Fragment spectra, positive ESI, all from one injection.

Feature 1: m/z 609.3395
- 609.340 = 100 (C34H50NaO8+ precursor)
- 89.060 = 25
- 133.086 = 16
- 355.070 = 10
- 87.044 = 8 (C4H7O2+)
- 91.057 = 4
- 239.096 = 4
- 299.061 = 4
- 177.112 = 4
- 285.009 = 4
- 80.055 = 4
- 102.068 = 2
- 131.070 = 2 (C6H11O3+)
- 221.140 = 2
- 167.056 = 2 (C5H11O6+)
- 149.045 = 1 (C5H9O5+)
- 221.087 = 1
- 373.083 = 1
[M+Na]+ of C34H50O8; probably Cc1cc(CCC(=O)OCCOCCOCCOC(=O)CCc2cc(C)c(O)c(C(C)(C)C)c2)cc(C(C)(C)C)c1O or a near isomer. This ion alone may not settle the call. Confidence 0.75. Retention 1.9 min.

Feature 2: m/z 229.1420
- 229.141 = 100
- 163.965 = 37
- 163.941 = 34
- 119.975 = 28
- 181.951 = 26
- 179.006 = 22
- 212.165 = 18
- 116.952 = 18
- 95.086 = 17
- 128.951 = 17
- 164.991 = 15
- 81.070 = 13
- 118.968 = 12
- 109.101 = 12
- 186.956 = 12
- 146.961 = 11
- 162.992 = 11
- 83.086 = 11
Neutral losses: C6H10O4 to 83.086. Retention 1.9 min.

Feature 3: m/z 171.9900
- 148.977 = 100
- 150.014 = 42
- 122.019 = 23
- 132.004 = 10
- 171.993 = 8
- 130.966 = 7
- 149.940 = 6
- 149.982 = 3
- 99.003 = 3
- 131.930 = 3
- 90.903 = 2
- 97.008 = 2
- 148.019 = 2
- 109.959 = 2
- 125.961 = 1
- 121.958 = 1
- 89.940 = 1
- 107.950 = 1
Probably not a sample metabolite as such: iron adduct ion, FeC2H9N2O2Na+. Confidence 0.91. Retention 1.9 min.

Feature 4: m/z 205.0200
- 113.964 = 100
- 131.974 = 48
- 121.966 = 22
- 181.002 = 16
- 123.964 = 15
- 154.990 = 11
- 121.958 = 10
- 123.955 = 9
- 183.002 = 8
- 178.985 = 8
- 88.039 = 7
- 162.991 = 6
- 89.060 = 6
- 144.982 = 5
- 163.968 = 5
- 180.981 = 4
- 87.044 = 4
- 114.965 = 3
Reads as inorganic or metal-containing ion. Confidence 0.80. Retention 1.9 min.

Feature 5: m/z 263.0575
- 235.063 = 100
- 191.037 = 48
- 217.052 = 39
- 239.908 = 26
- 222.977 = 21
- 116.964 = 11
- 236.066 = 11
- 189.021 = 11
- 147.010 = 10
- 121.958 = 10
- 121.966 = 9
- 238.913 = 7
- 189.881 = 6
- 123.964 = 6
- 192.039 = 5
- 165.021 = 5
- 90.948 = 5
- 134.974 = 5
Neutral losses: CO to 235.063, CH2O2 to 217.052. Ranked ion formulas (unconfirmed): C10H15O6S+, score 0.60. Top candidate: [M+H]+ of C10H14O6S. Assuming C10H15O6S+: main product ions: 235.063 C9H15O5S+, 217.052 C9H13O4S+, 191.037 C7H11O4S+, 189.021 C7H9O4S+, 165.021 C5H9O4S+, 147.010 C5H7O3S+, 134.974 C3H3O4S+, 116.964 C3HO3S+. Retention 1.9 min.

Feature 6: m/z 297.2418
- 199.004 = 100
- 232.928 = 83
- 95.086 = 73 (C7H11+)
- 81.070 = 71 (C6H9+)
- 148.977 = 64
- 233.918 = 52
- 87.044 = 48 (C4H7O2+)
- 250.939 = 45
- 279.233 = 44 (C18H31O2+ loss of H2O)
- 109.101 = 40 (C8H13+ loss of C10H20O3)
- 83.086 = 39 (C6H11+)
- 129.052 = 38
- 275.056 = 35
- 121.966 = 34
- 121.101 = 32 (C9H13+ loss of C9H20O3)
- 123.117 = 28 (C9H15+ loss of C9H18O3)
- 84.960 = 27
- 107.086 = 27 (C8H11+ loss of C10H22O3)
Tentative composition C18H33O3+. Confidence 0.85. Retention 1.8 min.

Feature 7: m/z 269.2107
- 108.971 = 100
- 121.101 = 93 (C9H13+ loss of C7H16O3)
- 223.206 = 93 (C15H27O+ loss of CH2O2)
- 148.977 = 93
- 81.070 = 92 (C6H9+ loss of C10H20O3)
- 95.086 = 88 (C7H11+ loss of C9H18O3)
- 194.036 = 84
- 251.201 = 61 (C16H27O2+ loss of H2O)
- 205.195 = 57 (C15H25+ loss of CH2O2 + H2O)
- 135.117 = 54 (C10H15+ loss of C6H14O3)
- 93.070 = 48 (C7H9+ loss of C9H20O3)
- 109.101 = 47 (C8H13+ loss of C8H16O3)
- 107.086 = 46 (C8H11+ loss of C8H18O3)
- 171.993 = 44
- 97.065 = 44 (C6H9O+ loss of C10H20O2)
- 269.211 = 43 (C16H29O3+ precursor)
- 83.086 = 39 (C6H11+ loss of C10H18O3)
- 123.117 = 39 (C9H15+ loss of C7H14O3)
Tentative composition C16H29O3+. Confidence 0.53. Retention 1.9 min.

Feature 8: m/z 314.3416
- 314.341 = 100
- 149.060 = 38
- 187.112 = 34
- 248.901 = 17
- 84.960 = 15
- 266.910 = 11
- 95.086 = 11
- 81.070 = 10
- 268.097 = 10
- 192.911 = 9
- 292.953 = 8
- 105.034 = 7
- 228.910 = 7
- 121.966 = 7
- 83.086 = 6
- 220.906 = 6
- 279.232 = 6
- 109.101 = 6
No annotation. Retention 1.9 min.

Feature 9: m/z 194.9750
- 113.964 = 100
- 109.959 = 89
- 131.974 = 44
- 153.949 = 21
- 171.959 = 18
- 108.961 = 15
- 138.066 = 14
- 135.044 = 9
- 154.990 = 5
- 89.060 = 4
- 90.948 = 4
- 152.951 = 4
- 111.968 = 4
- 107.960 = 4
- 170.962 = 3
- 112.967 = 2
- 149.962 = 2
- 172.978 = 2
Reads as inorganic or metal-containing ion. Confidence 0.80. Retention 2.0 min.

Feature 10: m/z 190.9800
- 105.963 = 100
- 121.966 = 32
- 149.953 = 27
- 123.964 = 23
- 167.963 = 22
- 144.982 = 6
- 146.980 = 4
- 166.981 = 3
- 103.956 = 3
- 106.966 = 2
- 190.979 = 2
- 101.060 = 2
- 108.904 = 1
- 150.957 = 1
Reads as inorganic or metal-containing ion. Confidence 0.80. Retention 1.9 min.

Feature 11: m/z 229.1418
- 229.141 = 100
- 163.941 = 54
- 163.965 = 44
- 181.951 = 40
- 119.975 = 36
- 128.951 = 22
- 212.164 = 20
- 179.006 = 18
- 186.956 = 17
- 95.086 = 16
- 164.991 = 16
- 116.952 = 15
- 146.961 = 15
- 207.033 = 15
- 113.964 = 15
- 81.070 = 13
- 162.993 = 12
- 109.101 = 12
No annotation. Retention 1.8 min.

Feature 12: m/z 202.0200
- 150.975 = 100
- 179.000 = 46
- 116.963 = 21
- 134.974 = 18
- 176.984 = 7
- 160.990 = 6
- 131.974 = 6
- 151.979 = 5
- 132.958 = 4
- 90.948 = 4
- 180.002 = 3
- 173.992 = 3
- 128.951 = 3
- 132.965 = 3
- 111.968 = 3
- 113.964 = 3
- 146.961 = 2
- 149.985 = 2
Reads as inorganic or metal-containing ion. Confidence 0.80. Retention 1.9 min.

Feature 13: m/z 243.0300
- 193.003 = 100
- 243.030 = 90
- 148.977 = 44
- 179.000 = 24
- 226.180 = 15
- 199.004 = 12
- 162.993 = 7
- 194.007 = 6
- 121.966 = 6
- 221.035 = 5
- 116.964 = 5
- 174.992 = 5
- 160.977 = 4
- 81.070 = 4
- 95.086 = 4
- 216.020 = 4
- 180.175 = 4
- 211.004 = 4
Reads as metal adduct ion. Confidence 0.52. Retention 1.9 min.

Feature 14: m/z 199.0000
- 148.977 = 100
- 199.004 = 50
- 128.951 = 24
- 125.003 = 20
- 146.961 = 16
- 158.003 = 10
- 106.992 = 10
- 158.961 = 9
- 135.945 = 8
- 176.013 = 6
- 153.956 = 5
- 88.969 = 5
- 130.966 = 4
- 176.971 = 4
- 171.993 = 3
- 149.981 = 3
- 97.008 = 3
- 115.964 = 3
Reads as inorganic or metal-containing ion. Confidence 0.80. Retention 1.8 min.

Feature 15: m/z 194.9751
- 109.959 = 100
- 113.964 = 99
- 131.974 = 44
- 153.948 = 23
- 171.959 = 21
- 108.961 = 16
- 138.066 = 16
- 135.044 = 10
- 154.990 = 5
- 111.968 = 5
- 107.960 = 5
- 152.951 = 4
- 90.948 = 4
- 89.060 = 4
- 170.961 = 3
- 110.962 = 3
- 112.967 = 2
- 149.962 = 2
Reads as inorganic or metal-containing ion. Confidence 0.80. Retention 1.9 min.

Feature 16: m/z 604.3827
- 177.127 = 100 (C12H17O+)
- 207.102 = 65 (C12H15O3+)
- 263.164 = 60 (C16H23O3+)
- 87.044 = 47 (C4H7O2+)
- 89.060 = 29
- 133.086 = 20
- 121.065 = 19 (C8H9O+)
- 163.075 = 17 (C10H11O2+)
- 264.167 = 12
- 178.130 = 12
- 219.139 = 7 (C14H19O2+)
- 208.105 = 7
- 102.068 = 3
- 227.127 = 3
- 220.142 = 3
- 80.055 = 3
- 218.126 = 2
- 125.097 = 2
[M+NH4]+ of C34H50O8; probably Cc1cc(CCC(=O)OCCOCCOCCOC(=O)CCc2cc(C)c(O)c(C(C)(C)C)c2)cc(C(C)(C)C)c1O or a near isomer. Confidence 0.81. Retention 1.9 min.
Chance of each structure for C34H50O8 [M+NH4]+: Cc1cc(CCC(=O)OCCOCCOCCOC(=O)CCc2cc(C)c(O)c(C(C)(C)C)c2)cc(C(C)(C)C)c1O (0.27); Cc1cc(O)c(C(C)(C)C)cc1CCC(=O)OCCOCCOCCOC(=O)CCc1cc(C(C)(C)C)c(O)cc1C (0.08); CCCCc1cc(CCC(=O)OCCOCCOCCOC(=O)CCc2cc(C)c(O)c(CCCC)c2)cc(C)c1O (0.04); Cc1cc(CCC(=O)OCCOCCOCCOC(=O)CCc2cc(C)c(O)c(CC(C)C)c2)cc(CC(C)C)c1O (0.04); Cc1c(CCC(=O)OCCOCCOCCOC(=O)CCc2ccc(O)c(C(C)(C)C)c2C)ccc(O)c1C(C)(C)C (0.03); something else (0.54)

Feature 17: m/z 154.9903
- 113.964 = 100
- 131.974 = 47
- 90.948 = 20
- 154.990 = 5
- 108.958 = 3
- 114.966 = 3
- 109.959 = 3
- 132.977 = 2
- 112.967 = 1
Reads as inorganic or metal-containing ion. Confidence 0.80. Retention 2.0 min.

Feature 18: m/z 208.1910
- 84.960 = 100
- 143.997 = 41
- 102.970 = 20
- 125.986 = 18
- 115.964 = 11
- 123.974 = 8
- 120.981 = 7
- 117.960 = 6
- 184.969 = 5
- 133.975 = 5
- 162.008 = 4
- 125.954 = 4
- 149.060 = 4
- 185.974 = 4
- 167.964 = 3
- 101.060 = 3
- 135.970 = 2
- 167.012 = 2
Tentative composition C10H26NO3+. The call may need more than this one scan. Some main peaks are unassigned, so the spectrum may be mixed. Retention 1.8 min.

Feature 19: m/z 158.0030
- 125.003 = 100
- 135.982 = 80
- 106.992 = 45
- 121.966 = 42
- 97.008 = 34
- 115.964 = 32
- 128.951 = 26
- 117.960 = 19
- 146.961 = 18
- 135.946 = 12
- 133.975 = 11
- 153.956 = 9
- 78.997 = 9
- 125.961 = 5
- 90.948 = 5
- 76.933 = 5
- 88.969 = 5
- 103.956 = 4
Reads as inorganic or metal-containing ion. Confidence 0.80. Retention 1.8 min.

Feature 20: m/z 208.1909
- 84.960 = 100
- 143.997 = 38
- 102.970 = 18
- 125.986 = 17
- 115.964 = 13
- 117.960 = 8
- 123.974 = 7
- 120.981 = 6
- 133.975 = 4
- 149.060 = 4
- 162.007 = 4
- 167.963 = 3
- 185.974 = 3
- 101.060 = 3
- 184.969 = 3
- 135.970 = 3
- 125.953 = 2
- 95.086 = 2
Tentative composition C10H26NO3+. The call may need more than this one scan. Some main peaks are unassigned, so the spectrum may be mixed. Retention 1.9 min.

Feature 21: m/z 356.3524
- 356.353 = 100 (C22H46NO2+ precursor)
- 339.229 = 15
- 88.076 = 7 (C4H10NO+)
- 338.341 = 6 (C22H44NO+ loss of H2O)
- 106.086 = 5 (C4H12NO2+)
- 324.326 = 4 (C21H42NO+ loss of CH4O)
- 271.129 = 3
- 102.091 = 2 (C5H12NO+)
- 249.185 = 2
- 95.086 = 2 (C7H11+)
- 89.060 = 2
- 83.086 = 2 (C6H11+)
- 161.096 = 2
- 341.207 = 2
- 339.344 = 2
- 308.900 = 1
- 81.070 = 1 (C6H9+)
- 325.329 = 1
Tentative composition C22H46NO2+. Confidence 0.69. Retention 1.9 min.

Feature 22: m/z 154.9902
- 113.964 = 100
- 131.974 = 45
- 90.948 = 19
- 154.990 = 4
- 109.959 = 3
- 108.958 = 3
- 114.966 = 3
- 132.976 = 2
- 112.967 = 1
Reads as inorganic or metal-containing ion. Confidence 0.80. Retention 1.8 min.

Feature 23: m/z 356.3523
- 356.353 = 100 (C22H46NO2+ precursor)
- 339.228 = 11
- 88.076 = 7 (C4H10NO+)
- 338.341 = 6 (C22H44NO+ loss of H2O)
- 106.086 = 5 (C4H12NO2+)
- 324.326 = 3 (C21H42NO+ loss of CH4O)
- 102.091 = 2 (C5H12NO+)
- 339.345 = 2
- 83.086 = 2 (C6H11+)
- 271.129 = 2
- 89.060 = 2
- 95.086 = 1 (C7H11+)
- 97.101 = 1 (C7H13+)
- 81.070 = 1 (C6H9+)
- 325.328 = 1
- 341.207 = 1
- 171.014 = 1
- 249.185 = 1
Tentative composition C22H46NO2+. Confidence 0.57. Retention 2.0 min.

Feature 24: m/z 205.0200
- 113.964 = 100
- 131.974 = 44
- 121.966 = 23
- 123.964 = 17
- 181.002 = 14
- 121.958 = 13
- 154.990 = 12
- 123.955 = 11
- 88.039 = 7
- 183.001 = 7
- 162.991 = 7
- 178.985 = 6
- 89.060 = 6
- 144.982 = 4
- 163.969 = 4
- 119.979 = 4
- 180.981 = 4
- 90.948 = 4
Reads as inorganic or metal-containing ion. Confidence 0.80. Retention 1.8 min.

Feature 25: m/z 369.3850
- 324.326 = 100 (C21H42NO+ loss of C2H7N)
- 369.384 = 56 (C23H49N2O+ precursor)
- 325.329 = 24
- 128.143 = 16 (C8H18N+)
- 142.159 = 11 (C9H20N+)
- 228.196 = 10
- 88.076 = 8 (C4H10NO+)
- 210.185 = 7
- 124.087 = 6
- 95.086 = 6 (C7H11+)
- 214.180 = 6
- 196.170 = 5 (C12H22NO+ loss of C11H27N)
- 81.070 = 5 (C6H9+)
- 83.086 = 5 (C6H11+)
- 109.101 = 4 (C8H13+)
- 91.057 = 4
- 285.010 = 3
- 97.101 = 3
Tentative composition C23H49N2O+. Confidence 0.54. Retention 1.9 min.
Chance of each structure for C23H48N2O [M+H]+: Stearamidopropyl dimethylamine, CCCCCCCCCCCCCCCCCC(=O)NCCCN(C)C (0.30); N-[3-(dimethylamino)propyl]-16-methylheptadecanamide, CC(C)CCCCCCCCCCCCCCC(=O)NCCCN(C)C (0.04); something else (0.66)

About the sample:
MS platform: Q Exactive
Run type: blank
Study: ONR RatStudy
Tags: Sleep Deprivation
